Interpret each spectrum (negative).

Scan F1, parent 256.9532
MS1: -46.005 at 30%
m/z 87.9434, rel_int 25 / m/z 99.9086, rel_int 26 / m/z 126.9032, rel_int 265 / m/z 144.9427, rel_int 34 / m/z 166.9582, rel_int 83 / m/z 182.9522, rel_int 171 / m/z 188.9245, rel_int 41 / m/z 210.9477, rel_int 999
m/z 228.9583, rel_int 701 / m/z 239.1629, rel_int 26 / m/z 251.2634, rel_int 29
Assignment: Reads as inorganic or metal-containing ion. Elutes at 11.1 min. CE 25.

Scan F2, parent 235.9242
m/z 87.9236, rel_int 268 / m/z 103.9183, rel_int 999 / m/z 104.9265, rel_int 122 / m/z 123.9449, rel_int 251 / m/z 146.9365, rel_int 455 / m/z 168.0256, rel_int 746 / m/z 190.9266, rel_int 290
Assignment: Reads as inorganic or metal-containing ion. Elutes at 11.1 min. CE 25.

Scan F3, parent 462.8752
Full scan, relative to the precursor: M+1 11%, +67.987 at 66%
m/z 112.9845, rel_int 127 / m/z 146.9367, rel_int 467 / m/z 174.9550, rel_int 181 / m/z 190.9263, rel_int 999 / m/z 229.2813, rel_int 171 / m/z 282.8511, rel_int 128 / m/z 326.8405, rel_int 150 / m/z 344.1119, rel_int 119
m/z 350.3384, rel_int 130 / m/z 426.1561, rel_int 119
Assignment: Reads as inorganic or metal-containing ion. Elutes at 11.1 min. CE 25.

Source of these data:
Organism: Mus musculus
Instrument: Thermo Q Exactive Plus Orbitrap
This injection: method: negative mode, reversed phase C18; genotype: wild type; material: liver; treatment: normal diet; time: 16 weeks; chromatography: Reversed phase; ACQUITY UPLC CSH C18 (100 x 2.1mm,1.7um)
Project: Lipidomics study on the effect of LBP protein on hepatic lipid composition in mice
